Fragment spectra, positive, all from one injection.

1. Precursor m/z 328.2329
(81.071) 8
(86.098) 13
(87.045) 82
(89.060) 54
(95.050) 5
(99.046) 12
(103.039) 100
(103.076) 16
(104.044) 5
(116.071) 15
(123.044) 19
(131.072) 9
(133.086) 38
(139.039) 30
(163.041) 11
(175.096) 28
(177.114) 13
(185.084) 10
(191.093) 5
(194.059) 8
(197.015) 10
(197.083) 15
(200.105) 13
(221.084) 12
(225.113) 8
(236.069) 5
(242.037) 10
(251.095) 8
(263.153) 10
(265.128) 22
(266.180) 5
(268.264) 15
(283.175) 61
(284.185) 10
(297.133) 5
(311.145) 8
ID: C14H34NO7+; most likely C14H30O7 as [M+NH4]+. No structure assigned. Likely class: Organooxygen compounds. This scan alone may not settle the call. RT = 100 s.
Candidates for C14H30O7 [M+NH4]+, with the chance of each: CCOCCOCCOCCOCCOCCOCCO (25%); none of these (75%)
Peak assignments: 283.175 = C12H27O7+; 177.114 = C11H15NO+•; 175.096 = C8H15O4+; 139.039 = C7H7O3+; 133.086 = C6H13O3+; 123.044 = C7H7O2+; 103.076 = C5H11O2+; 103.039 = C4H7O3+; 95.050 = C6H7O+; 89.060 = C4H9O2+; 87.045 = C4H7O2+; 81.071 = C6H9+

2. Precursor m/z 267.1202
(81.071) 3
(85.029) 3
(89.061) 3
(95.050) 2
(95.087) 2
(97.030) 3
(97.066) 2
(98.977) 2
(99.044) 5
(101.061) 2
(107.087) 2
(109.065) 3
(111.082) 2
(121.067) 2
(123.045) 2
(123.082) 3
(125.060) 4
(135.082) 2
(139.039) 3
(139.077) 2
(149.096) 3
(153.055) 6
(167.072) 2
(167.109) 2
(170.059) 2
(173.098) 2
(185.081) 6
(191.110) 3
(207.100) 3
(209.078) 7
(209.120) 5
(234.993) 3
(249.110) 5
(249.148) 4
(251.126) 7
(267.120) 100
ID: Best ion formula, uncertain: C12H20NaO5+. RT = 100 s

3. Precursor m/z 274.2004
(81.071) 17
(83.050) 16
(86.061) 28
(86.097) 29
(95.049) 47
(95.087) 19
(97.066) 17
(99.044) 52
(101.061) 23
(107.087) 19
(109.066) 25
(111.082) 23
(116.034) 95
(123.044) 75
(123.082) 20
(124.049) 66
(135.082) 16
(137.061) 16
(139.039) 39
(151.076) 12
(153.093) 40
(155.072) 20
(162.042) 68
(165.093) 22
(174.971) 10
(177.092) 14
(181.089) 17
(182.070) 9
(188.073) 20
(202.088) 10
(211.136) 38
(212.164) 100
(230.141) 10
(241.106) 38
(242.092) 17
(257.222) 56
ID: Best ion formula, uncertain: C14H28NO4+. This scan alone may not settle the call. RT = 103 s

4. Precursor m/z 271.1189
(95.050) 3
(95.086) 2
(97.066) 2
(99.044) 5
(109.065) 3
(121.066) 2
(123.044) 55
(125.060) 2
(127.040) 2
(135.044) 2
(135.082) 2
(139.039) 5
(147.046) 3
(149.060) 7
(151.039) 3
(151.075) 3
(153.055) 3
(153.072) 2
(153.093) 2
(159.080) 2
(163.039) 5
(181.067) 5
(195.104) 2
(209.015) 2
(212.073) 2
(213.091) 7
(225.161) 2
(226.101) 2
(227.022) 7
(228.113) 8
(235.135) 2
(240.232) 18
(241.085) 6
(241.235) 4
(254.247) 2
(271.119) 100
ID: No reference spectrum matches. No confident formula. Precursor loses HNCO to 228.113. Low-mass fragments fit 139.039 C7H7O3+, 123.044 C7H7O2+, 109.065 C7H9O+, 99.044 C5H7O2+, 95.050 C6H7O+. RT = 103 s

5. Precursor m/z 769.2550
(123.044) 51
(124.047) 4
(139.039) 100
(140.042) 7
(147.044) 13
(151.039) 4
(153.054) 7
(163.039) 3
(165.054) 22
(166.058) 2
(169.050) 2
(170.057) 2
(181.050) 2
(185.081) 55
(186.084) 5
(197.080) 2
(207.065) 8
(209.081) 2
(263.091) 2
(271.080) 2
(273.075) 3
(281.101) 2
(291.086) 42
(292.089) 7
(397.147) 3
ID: Best ion formula, uncertain: C35H45O19+. RT = 104 s.
Peak assignments: 291.086 = C15H15O6+; 207.065 = C11H11O4+; 185.081 = C9H13O4+; 165.054 = C9H9O3+; 153.054 = C8H9O3+; 151.039 = C8H7O3+; 147.044 = C9H7O2+; 139.039 = C7H7O3+; 123.044 = C7H7O2+

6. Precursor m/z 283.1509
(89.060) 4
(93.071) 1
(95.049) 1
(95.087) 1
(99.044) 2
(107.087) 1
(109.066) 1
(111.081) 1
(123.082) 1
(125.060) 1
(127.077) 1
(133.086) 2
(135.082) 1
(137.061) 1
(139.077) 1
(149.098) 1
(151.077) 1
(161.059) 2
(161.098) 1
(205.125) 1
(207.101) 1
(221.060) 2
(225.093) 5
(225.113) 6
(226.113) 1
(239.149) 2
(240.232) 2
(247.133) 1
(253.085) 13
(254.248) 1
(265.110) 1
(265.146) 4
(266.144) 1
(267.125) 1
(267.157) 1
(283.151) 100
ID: Best ion formula, uncertain: C13H24NaO5+. RT = 104 s

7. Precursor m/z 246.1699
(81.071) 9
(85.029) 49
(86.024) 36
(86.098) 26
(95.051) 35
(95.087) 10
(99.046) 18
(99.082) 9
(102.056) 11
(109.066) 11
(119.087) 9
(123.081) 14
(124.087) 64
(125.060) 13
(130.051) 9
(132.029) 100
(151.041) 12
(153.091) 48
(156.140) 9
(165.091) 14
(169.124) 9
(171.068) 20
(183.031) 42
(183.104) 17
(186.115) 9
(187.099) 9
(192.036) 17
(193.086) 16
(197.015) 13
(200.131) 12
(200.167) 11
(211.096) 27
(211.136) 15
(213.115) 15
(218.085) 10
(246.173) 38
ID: Best ion formula, uncertain: C12H24NO4+. RT = 105 s

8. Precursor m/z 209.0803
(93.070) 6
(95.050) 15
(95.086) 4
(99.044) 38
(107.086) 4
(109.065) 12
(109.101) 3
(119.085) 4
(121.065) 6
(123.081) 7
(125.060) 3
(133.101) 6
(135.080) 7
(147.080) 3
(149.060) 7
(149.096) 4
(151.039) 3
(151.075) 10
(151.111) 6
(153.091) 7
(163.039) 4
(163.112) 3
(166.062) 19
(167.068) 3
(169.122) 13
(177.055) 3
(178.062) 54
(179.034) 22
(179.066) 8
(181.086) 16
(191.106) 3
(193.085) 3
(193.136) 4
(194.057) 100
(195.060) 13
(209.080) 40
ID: C11H13O4+; most likely C11H12O4 as [M+H]+. No structure assigned. RT = 106 s.
Candidates for C11H12O4 [M+H]+, with the chance of each: 4,6,7-trimethoxy-1-benzofuran, COc1cc(OC)c2ccoc2c1OC (21%); 4,5,7-trimethoxy-2-benzofuran, COc1cc(OC)c2cocc2c1OC (4%); 4,5,6-trimethoxy-1-benzofuran, COc1cc2occc2c(OC)c1OC (4%); none of these (71%)
Peak assignments: 209.080 = C11H13O4+ precursor; 194.057 = C10H10O4+•; 181.086 = C10H13O3+; 179.034 = C9H7O4+; 178.062 = C10H10O3+•; 166.062 = C9H10O3+•; 153.091 = C9H13O2+; 151.075 = C9H11O2+; 149.060 = C9H9O2+; 135.080 = C9H11O+; 123.081 = C8H11O+; 121.065 = C8H9O+; 109.065 = C7H9O+; 107.086 = C8H11+; 99.044 = C5H7O2+; 95.050 = C6H7O+; 93.070 = C7H9+

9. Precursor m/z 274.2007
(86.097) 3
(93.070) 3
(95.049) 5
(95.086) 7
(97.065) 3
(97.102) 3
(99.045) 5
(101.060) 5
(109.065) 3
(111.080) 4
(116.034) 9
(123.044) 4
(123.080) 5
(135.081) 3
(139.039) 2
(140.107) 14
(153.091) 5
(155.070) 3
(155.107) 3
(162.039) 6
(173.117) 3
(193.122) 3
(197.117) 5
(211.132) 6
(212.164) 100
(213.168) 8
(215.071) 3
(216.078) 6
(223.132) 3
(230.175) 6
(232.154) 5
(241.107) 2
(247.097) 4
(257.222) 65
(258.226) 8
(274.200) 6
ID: Best ion formula, uncertain: C14H28NO4+. This scan alone may not settle the call. RT = 109 s.
Peak assignments: 274.200 = C14H28NO4+ precursor; 232.154 = C11H22NO4+; 230.175 = C12H24NO3+; 212.164 = C12H22NO2+; 197.117 = C11H17O3+; 140.107 = C8H14NO+; 123.080 = C8H11O+; 116.034 = C4H6NO3+; 111.080 = C7H11O+; 101.060 = C5H9O2+; 99.045 = C5H7O2+; 95.086 = C7H11+; 95.049 = C6H7O+

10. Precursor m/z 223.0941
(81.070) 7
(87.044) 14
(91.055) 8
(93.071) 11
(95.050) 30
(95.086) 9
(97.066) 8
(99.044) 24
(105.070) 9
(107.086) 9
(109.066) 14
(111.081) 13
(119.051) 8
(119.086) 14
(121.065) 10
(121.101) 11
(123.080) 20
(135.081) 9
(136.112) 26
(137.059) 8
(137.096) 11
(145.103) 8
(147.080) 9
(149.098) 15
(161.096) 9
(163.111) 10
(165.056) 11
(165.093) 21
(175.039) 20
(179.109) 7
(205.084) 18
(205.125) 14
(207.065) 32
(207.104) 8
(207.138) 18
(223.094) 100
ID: Best ion formula, uncertain: C10H16NaO4+. RT = 111 s

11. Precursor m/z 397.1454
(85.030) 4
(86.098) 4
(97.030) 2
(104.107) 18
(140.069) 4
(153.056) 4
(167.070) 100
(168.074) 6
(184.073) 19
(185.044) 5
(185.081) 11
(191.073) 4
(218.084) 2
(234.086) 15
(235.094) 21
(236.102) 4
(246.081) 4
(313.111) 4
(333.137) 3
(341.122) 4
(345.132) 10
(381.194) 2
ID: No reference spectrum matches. No confident formula. Precursor loses C6H10O5 to 235.094. Low-mass fragments fit 104.107 C5H14NO+. Commonly read as 104.107 (choline), though other structures fit. RT = 111 s

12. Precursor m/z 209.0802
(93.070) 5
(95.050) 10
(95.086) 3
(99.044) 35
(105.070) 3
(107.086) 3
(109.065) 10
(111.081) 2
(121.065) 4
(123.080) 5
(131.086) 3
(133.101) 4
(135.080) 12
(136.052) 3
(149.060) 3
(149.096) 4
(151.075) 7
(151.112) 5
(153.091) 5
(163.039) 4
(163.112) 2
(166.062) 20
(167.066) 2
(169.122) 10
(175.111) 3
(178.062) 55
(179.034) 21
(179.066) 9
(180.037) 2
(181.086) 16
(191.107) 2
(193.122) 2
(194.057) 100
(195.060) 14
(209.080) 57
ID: C11H13O4+; most likely C11H12O4 as [M+H]+. No structure assigned. RT = 112 s.
Candidates for C11H12O4 [M+H]+, with the chance of each: 4,6,7-trimethoxy-1-benzofuran, COc1cc(OC)c2ccoc2c1OC (21%); 4,5,7-trimethoxy-2-benzofuran, COc1cc(OC)c2cocc2c1OC (4%); 4,5,6-trimethoxy-1-benzofuran, COc1cc2occc2c(OC)c1OC (4%); none of these (71%)
Peak assignments: 209.080 = C11H13O4+ precursor; 194.057 = C10H10O4+•; 181.086 = C10H13O3+; 179.034 = C9H7O4+; 178.062 = C10H10O3+•; 166.062 = C9H10O3+•; 153.091 = C9H13O2+; 151.075 = C9H11O2+; 135.080 = C9H11O+; 123.080 = C8H11O+; 109.065 = C7H9O+; 99.044 = C5H7O2+; 95.050 = C6H7O+; 93.070 = C7H9+

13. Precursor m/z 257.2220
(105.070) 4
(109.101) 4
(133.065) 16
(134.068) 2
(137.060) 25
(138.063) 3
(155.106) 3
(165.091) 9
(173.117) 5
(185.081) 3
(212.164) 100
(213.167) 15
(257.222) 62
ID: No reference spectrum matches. Tentative formulas, best first: C14H29N2O2+, score 0.62. Under C14H29N2O2+: main product ions: 212.164 C12H22NO2+, 137.060 C8H9O2+, 133.065 C9H9O+, 105.070 C8H9+. Precursor loses C2H7N to 212.164. RT = 113 s

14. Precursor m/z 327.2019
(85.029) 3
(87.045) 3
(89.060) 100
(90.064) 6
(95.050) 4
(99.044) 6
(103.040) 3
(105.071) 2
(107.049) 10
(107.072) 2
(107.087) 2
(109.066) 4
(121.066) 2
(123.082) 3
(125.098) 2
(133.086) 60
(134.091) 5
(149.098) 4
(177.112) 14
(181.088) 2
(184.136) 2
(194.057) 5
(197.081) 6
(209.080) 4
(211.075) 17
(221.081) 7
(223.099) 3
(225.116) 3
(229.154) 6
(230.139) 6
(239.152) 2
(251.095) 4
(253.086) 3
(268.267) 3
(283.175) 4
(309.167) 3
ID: [M+H]+ of C14H30O8, probably heptaethylene glycol, OCCOCCOCCOCCOCCOCCOCCO. RT = 114 s.
Candidates for C14H30O8 [M+H]+, with the chance of each: heptaethylene glycol, OCCOCCOCCOCCOCCOCCOCCO (89%); none of these (11%)
Peak assignments: 283.175 = C12H27O7+; 177.112 = C8H17O4+; 133.086 = C6H13O3+; 107.049 = C7H7O+; 99.044 = C5H7O2+; 89.060 = C4H9O2+

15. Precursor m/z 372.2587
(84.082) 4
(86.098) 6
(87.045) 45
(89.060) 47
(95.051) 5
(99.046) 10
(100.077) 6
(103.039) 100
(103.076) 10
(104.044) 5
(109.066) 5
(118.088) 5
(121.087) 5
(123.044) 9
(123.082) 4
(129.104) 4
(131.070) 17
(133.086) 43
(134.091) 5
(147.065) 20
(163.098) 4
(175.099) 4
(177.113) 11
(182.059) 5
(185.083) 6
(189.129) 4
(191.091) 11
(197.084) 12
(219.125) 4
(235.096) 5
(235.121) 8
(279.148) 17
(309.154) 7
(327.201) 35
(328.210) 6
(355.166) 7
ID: C16H38NO8+; most likely C16H34O8 as [M+NH4]+. No structure assigned. RT = 115 s.
Candidates for C16H34O8 [M+NH4]+, with the chance of each: CCOCCOCCOCCOCCOCCOCCOCCO (13%); none of these (87%)
Peak assignments: 327.201 = C14H31O8+; 191.091 = C8H15O5+; 177.113 = C8H17O4+; 147.065 = C6H11O4+; 133.086 = C6H13O3+; 131.070 = C6H11O3+; 123.044 = C7H7O2+; 103.076 = C5H11O2+; 103.039 = C4H7O3+; 89.060 = C4H9O2+; 87.045 = C4H7O2+

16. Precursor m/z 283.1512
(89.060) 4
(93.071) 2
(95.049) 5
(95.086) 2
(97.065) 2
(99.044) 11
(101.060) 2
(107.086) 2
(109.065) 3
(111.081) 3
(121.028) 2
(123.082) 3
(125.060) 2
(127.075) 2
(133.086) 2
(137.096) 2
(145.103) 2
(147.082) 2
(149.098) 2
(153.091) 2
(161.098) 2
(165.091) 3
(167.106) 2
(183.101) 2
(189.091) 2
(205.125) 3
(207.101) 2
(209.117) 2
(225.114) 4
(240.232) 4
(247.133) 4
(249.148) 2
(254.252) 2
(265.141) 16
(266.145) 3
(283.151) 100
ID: C13H24NaO5+; most likely C13H24O5 as [M+Na]+. No structure assigned. This scan alone may not settle the call. RT = 116 s.
Peak assignments: 283.151 = C13H24NaO5+ precursor; 265.141 = C13H22NaO4+; 209.117 = C12H17O3+; 183.101 = C10H15O3+; 167.106 = C10H15O2+; 165.091 = C10H13O2+; 153.091 = C9H13O2+; 137.096 = C9H13O+; 133.086 = C6H13O3+; 127.075 = C7H11O2+; 125.060 = C7H9O2+; 121.028 = C7H5O2+; 111.081 = C7H11O+; 109.065 = C7H9O+; 107.086 = C8H11+; 101.060 = C5H9O2+; 99.044 = C5H7O2+; 97.065 = C6H9O+; 95.086 = C7H11+; 95.049 = C6H7O+; 89.060 = C4H9O2+

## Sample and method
Listed for the study as a whole: Homo sapiens, environmental samples
Instrument: Orbitrap (Q-Exactive)
Preparation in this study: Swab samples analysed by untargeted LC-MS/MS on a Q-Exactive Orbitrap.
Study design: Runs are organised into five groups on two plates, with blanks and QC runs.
Material: swab
